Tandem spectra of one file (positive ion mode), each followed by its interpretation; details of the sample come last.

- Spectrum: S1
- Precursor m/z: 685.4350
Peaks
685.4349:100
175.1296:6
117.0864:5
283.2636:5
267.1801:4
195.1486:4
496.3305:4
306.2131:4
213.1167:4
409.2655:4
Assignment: Ion formula C42H63NaO4P+; adduct and structure open. Another ion of the same compound would help confirm this. RT = 6.4 min

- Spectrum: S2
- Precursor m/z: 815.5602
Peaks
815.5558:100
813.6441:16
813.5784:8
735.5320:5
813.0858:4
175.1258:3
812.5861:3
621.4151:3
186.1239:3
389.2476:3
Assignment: Tentative composition C46H81NaO8P+. Another ion of the same compound would help confirm this. RT = 6.4 min

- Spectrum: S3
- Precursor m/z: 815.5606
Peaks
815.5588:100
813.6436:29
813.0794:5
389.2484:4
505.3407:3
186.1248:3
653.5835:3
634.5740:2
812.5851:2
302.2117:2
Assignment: Tentative composition C46H81NaO8P+. Another ion of the same compound would help confirm this. RT = 6.4 min

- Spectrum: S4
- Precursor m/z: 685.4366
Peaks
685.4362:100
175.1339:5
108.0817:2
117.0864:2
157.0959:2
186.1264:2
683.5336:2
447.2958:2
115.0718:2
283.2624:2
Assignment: Ion formula C42H63NaO4P+; adduct and structure open. Another ion of the same compound would help confirm this. RT = 6.4 min

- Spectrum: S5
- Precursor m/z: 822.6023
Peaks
175.1326:100 (C9H19O3+)
117.0875:95
108.0809:63 (C7H10N+)
137.1063:49
291.2190:44
99.0779:39
233.1729:37 (C12H25O4+)
262.1973:37 (C13H28NO4+)
157.1188:31
115.0729:25
Assignment: Tentative composition C47H85NO8P+. Confidence 0.58. RT = 6.5 min

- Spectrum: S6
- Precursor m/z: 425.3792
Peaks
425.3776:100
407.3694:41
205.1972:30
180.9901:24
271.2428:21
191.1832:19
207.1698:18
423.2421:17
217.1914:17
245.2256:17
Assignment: Ion formula C30H49O+; adduct and structure open. RT = 6.5 min

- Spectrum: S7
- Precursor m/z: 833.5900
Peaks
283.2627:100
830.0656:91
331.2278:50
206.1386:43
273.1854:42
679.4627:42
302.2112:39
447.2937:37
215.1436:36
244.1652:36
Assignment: A weak lead: PC 40:7, C48H82NO8P, [M+H]+. The selected precursor is its M+1 isotope peak. Confidence 0.58. RT = 6.5 min

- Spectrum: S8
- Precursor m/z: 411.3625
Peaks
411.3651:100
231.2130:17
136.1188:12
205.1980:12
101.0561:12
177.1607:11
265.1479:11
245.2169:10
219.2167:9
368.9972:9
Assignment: Tentative composition C29H47O+. A better scan would help confirm this. RT = 6.6 min

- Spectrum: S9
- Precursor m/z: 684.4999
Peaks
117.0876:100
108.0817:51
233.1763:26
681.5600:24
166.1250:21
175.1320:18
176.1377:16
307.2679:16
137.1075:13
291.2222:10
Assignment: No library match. No formula scored well. Small ions: 137.1075 C8H13N2+, 108.0817 C7H10N+. RT = 6.7 min

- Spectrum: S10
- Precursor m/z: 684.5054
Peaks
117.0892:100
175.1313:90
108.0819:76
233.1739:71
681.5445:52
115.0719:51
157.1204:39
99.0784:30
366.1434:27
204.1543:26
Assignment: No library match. No formula scored well. Small ions: 108.0819 C7H10N+. RT = 6.7 min

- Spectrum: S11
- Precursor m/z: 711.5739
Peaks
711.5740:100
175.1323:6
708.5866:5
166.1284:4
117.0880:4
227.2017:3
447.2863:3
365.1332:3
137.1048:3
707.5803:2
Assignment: Tentative composition C42H79O8+. Another ion of the same compound would help confirm this. RT = 6.8 min

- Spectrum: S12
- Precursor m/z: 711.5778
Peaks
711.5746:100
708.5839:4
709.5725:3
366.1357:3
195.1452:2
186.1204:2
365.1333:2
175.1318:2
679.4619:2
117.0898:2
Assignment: Tentative composition C42H79O8+. Another ion of the same compound would help confirm this. RT = 6.9 min

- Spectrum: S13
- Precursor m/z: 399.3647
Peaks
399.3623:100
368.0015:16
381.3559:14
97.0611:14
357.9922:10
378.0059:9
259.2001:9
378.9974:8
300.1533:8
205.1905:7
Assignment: Tentative composition C28H47O+. A better scan would help confirm this. RT = 7.0 min

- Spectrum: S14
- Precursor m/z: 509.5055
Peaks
509.5053:100 (precursor)
282.2773:65 (C18H36NO+)
299.3058:50 (C18H39N2O+)
254.2498:41
283.2853:28
226.2167:25 (C14H28NO+)
272.2777:20
271.2755:20 (C16H35N2O+)
310.3013:16
281.2907:13
Assignment: [M+H]+ of C32H64N2O2; probably N-[2-(tetradecanoylamino)ethyl]hexadecanamide, CCCCCCCCCCCCCCCC(=O)NCCNC(=O)CCCCCCCCCCCCC or a near isomer. A better scan would help confirm this. Confidence 0.70. RT = 7.1 min.
Candidates for C32H64N2O2 [M+H]+, with the chance of each: N-[2-(tetradecanoylamino)ethyl]hexadecanamide, CCCCCCCCCCCCCCCC(=O)NCCNC(=O)CCCCCCCCCCCCC 70% | none of these 30%

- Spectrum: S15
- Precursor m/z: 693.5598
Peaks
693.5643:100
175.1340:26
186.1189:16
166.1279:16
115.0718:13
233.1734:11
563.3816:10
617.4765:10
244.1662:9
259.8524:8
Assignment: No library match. No formula scored well. RT = 7.1 min

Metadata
Sample origin: Homo sapiens
Acquired on: maXis
Sample metadata: material: skin; clinical group: healthy
Title: DrugMetabolism
Accession: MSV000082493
